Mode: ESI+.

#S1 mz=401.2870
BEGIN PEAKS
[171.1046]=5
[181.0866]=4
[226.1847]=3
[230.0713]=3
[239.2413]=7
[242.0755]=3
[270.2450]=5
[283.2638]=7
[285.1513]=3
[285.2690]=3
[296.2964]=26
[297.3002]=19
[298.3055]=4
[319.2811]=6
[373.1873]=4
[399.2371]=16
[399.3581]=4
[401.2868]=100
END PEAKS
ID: Tentative composition C22H41O6+. This scan alone may not settle the call. Observed at 363 s.

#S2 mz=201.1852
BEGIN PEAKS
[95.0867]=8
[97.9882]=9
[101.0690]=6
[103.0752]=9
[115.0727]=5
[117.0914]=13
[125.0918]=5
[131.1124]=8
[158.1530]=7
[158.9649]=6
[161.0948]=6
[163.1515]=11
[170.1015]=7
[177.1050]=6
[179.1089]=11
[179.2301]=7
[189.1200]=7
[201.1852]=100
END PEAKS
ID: Tentative composition C12H25O2+. Observed at 387 s.

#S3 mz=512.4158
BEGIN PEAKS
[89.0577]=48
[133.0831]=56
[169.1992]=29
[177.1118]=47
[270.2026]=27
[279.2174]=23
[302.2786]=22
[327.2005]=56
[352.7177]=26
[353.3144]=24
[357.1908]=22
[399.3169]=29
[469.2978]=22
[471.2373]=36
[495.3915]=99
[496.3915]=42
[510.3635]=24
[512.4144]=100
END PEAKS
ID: Tentative composition C26H58NO8+. Observed at 401 s.

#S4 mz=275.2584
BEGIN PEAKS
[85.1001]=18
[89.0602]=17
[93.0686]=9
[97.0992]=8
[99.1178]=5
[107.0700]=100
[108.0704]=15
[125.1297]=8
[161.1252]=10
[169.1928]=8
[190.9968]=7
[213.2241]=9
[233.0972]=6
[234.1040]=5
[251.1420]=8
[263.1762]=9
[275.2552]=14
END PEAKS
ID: Likely 2-(2-dodecoxyethoxy)ethanol, CCCCCCCCCCCCOCCOCCO or a close isomer (C16H34O3, [M+H]+). Class: Organooxygen compounds. Observed at 408 s.
Assigned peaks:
- 85.1001: C6H13+
- 93.0686: C7H9+
- 97.0992: C7H13+
- 99.1178: C7H15+
- 107.0700: C4H11O3+
- 275.2552: C16H35O3+ (precursor)
Candidates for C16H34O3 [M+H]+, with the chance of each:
- 2-(2-dodecoxyethoxy)ethanol, CCCCCCCCCCCCOCCOCCO 0.76
- none of these 0.24

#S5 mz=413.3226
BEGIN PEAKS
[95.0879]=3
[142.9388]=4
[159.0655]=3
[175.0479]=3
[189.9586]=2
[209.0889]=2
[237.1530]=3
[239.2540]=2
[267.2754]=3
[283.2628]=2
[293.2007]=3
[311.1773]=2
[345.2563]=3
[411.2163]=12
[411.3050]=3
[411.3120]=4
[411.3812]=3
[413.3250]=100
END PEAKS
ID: Tentative composition C22H46NaO5+. This ion alone may not settle the call. Observed at 445 s.

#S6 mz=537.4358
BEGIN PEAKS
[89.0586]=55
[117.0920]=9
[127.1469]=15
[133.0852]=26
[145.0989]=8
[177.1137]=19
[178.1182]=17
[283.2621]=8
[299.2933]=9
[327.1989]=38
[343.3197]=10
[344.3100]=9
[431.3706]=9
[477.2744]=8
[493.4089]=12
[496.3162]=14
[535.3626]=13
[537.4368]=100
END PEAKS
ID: Likely formula C29H60O8 ([M+H]+, ion C29H61O8+). This scan alone may not settle the call. Observed at 468 s.
Assigned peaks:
- 117.0920: C6H13O2+
- 127.1469: C9H19+
- 283.2621: C18H35O2+
- 299.2933: C19H39O2+
- 327.1989: C14H31O8+
- 343.3197: C21H43O3+
- 431.3706: C25H51O5+
- 493.4089: C27H57O7+ loss of C2H4O
- 537.4368: C29H61O8+ (precursor)
Candidates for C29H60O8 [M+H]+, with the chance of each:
- CCCCCCCCCCCCCCCOCCOCCOCCOCCOCCOCCOCCO 0.23
- none of these 0.77

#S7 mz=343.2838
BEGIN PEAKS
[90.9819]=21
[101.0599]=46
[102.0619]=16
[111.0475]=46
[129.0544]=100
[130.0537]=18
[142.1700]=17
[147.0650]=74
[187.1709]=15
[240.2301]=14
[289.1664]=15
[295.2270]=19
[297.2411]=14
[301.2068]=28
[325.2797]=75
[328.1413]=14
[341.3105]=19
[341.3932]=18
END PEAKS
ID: Likely formula C20H38O4 ([M+H]+, ion C20H39O4+). Observed at 474 s.

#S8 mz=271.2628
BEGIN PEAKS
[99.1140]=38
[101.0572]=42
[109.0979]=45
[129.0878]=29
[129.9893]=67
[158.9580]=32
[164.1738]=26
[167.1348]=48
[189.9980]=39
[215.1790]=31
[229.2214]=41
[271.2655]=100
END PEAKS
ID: Tentative composition C17H35O2+. Some main peaks are unassigned, so the spectrum may be mixed. Observed at 485 s.

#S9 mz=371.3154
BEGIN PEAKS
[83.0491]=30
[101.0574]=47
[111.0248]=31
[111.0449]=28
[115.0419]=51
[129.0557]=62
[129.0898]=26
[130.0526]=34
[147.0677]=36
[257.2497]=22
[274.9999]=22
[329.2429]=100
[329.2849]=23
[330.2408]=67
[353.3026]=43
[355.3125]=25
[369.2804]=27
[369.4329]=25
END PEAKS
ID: Tentative composition C22H43O4+. This scan alone may not settle the call. Some main peaks are unassigned, so the spectrum may be mixed. Observed at 510 s.

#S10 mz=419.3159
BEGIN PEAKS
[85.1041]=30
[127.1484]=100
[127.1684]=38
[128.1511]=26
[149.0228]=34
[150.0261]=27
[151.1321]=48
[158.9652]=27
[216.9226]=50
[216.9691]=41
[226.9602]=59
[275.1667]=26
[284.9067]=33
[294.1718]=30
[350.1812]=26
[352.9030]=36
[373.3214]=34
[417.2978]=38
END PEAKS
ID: Tentative composition C26H43O4+. Some main peaks are unassigned, so the spectrum may be mixed. Observed at 548 s.

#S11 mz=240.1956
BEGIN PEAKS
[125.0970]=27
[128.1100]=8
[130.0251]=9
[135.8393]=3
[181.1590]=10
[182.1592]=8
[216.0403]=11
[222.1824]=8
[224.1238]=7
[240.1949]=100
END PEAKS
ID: Tentative composition C14H26NO2+. Observed at 571 s.

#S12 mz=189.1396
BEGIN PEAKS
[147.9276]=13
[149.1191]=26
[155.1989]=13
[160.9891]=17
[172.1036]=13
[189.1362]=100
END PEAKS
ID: Tentative composition C12H17N2+. Observed at 574 s.

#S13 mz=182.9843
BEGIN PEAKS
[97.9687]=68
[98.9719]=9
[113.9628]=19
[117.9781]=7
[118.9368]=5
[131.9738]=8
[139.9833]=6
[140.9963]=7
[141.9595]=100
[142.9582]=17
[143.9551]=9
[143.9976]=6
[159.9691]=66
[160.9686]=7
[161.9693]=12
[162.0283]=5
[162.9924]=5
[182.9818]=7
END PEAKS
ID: Reads as inorganic or metal-containing ion. Observed at 601 s.

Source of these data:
Organism or sample type: Homo sapiens
Mass spectrometer: maXis
Material: hand skin swab
Method: maXis Impact, ESI positive
Time: 4 months after first collection (Time2)
Extract: ethanol-water (1:1)
Project: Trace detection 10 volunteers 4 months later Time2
